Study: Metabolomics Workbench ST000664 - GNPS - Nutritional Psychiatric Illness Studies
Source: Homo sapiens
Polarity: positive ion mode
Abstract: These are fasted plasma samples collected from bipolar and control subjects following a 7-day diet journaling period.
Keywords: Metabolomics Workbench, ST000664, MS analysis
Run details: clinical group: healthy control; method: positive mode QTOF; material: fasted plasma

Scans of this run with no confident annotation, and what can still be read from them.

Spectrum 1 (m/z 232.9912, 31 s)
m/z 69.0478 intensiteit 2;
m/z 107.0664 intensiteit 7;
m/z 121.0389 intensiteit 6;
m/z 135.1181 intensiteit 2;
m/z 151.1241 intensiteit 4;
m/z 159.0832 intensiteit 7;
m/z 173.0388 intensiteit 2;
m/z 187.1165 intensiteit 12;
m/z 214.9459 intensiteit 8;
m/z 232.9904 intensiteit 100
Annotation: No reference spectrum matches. No confident formula.

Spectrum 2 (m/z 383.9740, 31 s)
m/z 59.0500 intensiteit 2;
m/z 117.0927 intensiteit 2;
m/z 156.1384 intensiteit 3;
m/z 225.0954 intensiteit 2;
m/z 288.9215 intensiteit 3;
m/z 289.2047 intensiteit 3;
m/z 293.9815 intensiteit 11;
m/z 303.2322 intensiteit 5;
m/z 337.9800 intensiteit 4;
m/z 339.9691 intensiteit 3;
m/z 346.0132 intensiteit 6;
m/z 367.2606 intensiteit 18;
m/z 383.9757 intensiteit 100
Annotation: Reads as inorganic or metal-containing ion. A better scan would help confirm this. Confidence 0.70.

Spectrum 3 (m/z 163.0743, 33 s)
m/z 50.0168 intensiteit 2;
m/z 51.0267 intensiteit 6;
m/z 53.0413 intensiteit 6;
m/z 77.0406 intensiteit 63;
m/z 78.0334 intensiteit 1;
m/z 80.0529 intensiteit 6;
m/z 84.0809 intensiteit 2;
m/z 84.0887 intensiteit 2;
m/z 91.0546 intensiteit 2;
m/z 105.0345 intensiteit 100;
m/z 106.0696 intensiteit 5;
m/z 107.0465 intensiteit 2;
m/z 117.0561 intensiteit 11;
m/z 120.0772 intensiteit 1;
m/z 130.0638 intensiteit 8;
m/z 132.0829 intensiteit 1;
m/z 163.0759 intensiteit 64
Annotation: The ion is C10H11O2+. A better scan would help confirm this. Confidence 0.97.
Candidates, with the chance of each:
Allyl benzoate, C=CCOC(=O)c1ccccc1 as [M+H]+ 28%
Benzoylacetone, CC(=O)CC(=O)c1ccccc1 as [M+H]+ 6%
cyclopropyl benzoate, O=C(OC1CC1)c1ccccc1 as [M+H]+ 4%
3-hydroxypropyl benzoate, O=C(OCCCO)c1ccccc1 as [M+H-H2O]+ 3%
2-hydroxypropyl benzoate, CC(O)COC(=O)c1ccccc1 as [M+H-H2O]+ 3%
other 56%

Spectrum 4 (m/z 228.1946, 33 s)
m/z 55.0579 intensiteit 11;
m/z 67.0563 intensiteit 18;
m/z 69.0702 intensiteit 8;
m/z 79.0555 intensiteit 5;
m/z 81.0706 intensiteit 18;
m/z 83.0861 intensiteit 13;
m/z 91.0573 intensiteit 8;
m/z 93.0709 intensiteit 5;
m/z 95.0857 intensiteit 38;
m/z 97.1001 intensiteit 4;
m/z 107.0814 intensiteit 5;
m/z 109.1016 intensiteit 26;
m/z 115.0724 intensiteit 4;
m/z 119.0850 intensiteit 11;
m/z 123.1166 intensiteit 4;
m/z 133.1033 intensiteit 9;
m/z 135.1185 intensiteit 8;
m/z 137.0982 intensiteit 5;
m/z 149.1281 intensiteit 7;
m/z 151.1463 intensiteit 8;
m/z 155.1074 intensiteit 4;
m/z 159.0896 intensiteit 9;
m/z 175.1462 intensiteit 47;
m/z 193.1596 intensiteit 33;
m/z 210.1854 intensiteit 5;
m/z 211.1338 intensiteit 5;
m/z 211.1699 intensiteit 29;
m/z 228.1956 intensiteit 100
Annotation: The ion is C13H26NO2+. Class: Fatty Acyls. Confidence 1.00.

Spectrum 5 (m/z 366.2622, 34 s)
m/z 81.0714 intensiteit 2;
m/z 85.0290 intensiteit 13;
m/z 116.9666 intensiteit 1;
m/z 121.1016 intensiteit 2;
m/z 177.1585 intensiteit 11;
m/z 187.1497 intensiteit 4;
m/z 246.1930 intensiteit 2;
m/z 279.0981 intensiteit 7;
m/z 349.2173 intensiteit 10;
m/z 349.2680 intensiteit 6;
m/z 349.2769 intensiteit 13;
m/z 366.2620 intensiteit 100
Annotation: Tentative composition C21H36NO4+.

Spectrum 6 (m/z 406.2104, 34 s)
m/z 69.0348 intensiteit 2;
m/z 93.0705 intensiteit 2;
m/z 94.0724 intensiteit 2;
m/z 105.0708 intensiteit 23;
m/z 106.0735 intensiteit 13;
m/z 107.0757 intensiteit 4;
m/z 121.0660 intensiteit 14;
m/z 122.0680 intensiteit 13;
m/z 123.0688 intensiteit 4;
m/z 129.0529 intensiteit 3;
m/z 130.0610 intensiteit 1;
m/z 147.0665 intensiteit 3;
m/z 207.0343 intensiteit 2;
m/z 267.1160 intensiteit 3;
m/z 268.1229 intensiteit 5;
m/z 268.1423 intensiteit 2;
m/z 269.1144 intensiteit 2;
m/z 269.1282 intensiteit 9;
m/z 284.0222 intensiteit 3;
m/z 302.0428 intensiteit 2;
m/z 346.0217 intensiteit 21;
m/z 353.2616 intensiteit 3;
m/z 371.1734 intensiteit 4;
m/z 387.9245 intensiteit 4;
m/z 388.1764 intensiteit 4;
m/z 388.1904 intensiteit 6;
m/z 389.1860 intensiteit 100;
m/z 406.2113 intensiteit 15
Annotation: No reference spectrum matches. Candidate ion formulas, none certain: C24H28N3O3+ (score 0.85, explains 69%). If right, neutral C24H27N3O3, [M+H]+. Losses from the precursor: NH3 to 389.1860. Low-mass fragments fit 121.0660 C8H9O+, 105.0708 C8H9+.

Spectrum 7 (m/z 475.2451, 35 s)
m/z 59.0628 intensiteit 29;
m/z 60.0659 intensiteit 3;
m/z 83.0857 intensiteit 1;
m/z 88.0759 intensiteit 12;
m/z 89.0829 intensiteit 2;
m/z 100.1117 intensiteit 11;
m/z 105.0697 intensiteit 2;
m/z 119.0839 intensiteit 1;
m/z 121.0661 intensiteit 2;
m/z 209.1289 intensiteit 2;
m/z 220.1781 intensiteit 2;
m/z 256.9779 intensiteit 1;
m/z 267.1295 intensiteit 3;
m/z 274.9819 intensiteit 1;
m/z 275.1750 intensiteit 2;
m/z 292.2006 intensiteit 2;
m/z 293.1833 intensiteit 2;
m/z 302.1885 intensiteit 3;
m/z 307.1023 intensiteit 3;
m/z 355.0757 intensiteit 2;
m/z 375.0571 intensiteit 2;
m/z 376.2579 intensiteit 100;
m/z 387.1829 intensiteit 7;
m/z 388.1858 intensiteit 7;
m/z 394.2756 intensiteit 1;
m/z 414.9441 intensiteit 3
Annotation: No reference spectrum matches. No confident formula. Low-mass fragments fit 100.1117 C6H14N+, 88.0759 C4H10NO+.

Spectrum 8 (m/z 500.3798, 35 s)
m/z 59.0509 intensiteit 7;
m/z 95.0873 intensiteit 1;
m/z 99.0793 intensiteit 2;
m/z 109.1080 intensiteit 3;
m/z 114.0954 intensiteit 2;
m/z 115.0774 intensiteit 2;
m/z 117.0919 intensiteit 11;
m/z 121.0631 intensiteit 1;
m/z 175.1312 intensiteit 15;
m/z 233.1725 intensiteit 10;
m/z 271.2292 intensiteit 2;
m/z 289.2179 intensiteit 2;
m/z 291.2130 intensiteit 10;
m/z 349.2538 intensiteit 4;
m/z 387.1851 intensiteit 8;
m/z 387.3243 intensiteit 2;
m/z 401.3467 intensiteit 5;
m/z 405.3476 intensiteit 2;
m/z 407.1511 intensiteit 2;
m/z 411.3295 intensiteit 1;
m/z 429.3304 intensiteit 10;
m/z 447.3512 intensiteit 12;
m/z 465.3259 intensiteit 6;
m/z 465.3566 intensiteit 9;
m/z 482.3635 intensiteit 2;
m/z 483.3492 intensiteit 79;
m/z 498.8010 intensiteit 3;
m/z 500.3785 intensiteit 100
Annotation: Tentative composition C24H54NO9+. A better scan would help confirm this.

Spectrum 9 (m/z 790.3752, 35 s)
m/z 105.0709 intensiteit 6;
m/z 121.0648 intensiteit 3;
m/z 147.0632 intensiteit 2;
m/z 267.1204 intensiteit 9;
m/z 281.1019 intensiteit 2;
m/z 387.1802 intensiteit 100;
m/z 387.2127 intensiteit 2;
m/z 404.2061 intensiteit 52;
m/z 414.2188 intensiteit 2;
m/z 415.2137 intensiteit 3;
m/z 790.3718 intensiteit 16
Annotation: Tentative composition C44H56NO12+. Another ion of the same compound would help confirm this. Confidence 0.67.

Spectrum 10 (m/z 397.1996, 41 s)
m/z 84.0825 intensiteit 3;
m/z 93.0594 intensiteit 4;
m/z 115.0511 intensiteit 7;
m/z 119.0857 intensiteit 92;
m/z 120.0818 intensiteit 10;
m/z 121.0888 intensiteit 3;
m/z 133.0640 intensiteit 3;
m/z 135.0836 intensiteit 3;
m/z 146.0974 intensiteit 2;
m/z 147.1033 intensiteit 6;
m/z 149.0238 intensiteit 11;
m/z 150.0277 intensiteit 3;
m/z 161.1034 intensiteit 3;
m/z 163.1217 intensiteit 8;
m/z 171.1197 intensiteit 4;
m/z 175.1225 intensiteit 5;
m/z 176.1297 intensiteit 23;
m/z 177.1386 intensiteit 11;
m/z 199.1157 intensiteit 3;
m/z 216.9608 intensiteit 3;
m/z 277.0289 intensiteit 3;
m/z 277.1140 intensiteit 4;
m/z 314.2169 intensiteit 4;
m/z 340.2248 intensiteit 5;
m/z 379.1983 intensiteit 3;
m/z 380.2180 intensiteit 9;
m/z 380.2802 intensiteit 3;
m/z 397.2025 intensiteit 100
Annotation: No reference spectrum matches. No confident formula. Low-mass fragments fit 120.0818 C8H10N+, 119.0857 C9H11+.

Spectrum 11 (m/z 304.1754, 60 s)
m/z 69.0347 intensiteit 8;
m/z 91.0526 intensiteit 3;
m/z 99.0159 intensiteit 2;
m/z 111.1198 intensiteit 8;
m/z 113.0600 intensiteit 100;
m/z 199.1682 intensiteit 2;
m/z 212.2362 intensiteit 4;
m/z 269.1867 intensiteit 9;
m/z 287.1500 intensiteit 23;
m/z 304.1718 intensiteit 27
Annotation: [M+NH4]+ of C14H22O6, probably C=C(C)C(=O)OCCOCCOCCOC(=O)C(=C)C. Class: Carboxylic acids and derivatives. Confidence 0.79.
Candidates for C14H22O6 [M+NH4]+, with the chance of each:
C=C(C)C(=O)OCCOCCOCCOC(=O)C(=C)C 79%
other 21%

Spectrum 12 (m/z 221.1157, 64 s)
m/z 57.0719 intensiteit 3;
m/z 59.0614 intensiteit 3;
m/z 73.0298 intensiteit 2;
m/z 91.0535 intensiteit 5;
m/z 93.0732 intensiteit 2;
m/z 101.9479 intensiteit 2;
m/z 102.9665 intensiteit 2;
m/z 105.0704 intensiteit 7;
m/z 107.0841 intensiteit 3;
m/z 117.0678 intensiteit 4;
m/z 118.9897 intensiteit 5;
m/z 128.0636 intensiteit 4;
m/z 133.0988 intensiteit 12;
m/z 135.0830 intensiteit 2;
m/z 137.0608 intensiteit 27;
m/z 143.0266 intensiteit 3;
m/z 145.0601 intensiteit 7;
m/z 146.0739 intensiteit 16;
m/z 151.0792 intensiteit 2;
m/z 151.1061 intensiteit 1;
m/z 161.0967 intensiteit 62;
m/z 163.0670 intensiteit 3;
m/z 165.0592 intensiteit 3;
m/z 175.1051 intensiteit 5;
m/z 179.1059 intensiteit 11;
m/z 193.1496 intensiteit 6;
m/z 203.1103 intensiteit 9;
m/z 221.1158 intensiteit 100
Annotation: The ion is C13H17O3+. A better scan would help confirm this. Confidence 0.92.

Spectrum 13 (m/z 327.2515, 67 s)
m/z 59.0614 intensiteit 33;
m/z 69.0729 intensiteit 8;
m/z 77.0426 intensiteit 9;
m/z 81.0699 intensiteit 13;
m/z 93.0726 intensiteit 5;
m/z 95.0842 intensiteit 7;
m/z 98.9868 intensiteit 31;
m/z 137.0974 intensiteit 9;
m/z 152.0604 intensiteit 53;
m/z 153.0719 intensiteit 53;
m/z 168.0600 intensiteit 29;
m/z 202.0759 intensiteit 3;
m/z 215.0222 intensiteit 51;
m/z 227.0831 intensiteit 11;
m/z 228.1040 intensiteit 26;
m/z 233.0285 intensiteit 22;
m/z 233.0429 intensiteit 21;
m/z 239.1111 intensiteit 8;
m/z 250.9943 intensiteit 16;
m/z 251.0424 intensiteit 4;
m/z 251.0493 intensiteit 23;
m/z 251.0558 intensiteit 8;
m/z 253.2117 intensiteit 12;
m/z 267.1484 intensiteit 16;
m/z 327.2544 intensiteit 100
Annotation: Tentative composition C19H35O4+. The call may need more than this one scan.

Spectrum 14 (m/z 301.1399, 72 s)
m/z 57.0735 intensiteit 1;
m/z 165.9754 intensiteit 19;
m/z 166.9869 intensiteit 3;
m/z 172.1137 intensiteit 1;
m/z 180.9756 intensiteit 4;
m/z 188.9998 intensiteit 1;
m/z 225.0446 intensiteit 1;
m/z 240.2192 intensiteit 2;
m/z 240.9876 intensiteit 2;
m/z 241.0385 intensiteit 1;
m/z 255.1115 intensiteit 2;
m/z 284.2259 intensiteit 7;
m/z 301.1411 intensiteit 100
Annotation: Tentative composition C16H22NaO4+.

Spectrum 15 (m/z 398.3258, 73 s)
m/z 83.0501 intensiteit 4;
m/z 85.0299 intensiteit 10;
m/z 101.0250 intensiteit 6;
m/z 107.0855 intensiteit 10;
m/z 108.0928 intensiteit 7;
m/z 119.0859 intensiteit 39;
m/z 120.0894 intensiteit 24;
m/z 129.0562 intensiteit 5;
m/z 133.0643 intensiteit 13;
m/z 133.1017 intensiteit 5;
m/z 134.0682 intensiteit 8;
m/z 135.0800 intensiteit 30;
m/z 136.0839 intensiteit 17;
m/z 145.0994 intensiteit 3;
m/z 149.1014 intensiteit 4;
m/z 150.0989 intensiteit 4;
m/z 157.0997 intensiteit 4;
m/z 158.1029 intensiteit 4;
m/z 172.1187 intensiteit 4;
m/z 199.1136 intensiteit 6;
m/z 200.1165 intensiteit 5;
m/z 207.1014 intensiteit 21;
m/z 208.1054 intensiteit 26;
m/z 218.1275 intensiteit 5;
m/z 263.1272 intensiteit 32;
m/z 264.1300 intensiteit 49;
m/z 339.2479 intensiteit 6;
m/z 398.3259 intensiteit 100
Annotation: Tentative composition C23H44NO4+.

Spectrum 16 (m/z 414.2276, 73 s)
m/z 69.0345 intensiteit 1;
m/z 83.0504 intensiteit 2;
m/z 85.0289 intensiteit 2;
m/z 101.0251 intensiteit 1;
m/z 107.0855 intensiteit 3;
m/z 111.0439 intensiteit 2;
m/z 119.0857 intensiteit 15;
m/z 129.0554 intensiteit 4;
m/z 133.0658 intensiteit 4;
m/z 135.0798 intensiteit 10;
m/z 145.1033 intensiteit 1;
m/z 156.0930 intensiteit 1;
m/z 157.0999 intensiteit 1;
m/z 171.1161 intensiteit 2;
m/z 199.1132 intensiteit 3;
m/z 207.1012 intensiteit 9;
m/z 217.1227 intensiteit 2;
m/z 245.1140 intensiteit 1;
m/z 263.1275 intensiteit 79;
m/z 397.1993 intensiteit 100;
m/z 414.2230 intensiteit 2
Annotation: Ion C24H32NO5+, likely [M+NH4]+ of C24H28O5; structure open. Confidence 0.86.

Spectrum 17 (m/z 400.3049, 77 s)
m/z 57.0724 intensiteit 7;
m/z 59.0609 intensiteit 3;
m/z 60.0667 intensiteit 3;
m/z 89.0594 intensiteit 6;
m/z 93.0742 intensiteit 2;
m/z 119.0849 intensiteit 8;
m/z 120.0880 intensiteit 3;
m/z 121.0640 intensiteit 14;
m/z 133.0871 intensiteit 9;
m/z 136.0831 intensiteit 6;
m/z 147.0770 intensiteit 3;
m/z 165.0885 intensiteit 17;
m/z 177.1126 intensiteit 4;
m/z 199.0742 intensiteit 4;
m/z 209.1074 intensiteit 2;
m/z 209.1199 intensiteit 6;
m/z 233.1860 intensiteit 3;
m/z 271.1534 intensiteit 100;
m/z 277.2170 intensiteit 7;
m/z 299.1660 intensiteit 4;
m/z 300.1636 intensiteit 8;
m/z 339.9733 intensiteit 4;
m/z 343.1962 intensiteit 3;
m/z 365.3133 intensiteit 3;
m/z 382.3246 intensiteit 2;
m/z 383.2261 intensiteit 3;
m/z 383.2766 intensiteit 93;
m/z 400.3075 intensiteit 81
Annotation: Tentative composition C22H42NO5+. A better scan would help confirm this. Confidence 0.83.

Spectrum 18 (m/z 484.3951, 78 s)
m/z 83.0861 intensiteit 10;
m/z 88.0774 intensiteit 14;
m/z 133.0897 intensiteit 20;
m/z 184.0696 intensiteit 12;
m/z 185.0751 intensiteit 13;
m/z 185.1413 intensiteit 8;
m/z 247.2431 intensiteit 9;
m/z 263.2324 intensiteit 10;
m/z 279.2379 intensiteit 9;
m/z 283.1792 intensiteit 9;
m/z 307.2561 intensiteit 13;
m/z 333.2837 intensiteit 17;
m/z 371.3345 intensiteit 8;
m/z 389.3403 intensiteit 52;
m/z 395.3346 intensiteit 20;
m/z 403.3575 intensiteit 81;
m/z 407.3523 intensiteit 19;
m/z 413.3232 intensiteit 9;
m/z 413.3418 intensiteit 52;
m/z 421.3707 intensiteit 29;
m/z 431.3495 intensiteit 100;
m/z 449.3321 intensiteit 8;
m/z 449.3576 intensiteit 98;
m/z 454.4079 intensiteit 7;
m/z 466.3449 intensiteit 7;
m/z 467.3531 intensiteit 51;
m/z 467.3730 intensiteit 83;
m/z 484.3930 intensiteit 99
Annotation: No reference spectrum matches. No confident formula. Losses from the precursor: NH3 to 467.3730. Low-mass fragments fit 83.0861 C6H11+.

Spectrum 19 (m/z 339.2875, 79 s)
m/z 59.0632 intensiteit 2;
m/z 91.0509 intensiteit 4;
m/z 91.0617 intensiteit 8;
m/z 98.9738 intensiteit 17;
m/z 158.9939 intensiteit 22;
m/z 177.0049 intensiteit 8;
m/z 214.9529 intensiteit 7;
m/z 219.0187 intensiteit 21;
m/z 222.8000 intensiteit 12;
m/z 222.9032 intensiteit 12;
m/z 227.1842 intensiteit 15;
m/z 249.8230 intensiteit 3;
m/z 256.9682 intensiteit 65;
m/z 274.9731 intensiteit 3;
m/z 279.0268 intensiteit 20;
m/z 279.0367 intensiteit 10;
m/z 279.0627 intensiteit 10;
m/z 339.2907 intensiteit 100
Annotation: Tentative composition C21H39O3+. Another ion of the same compound would help confirm this.
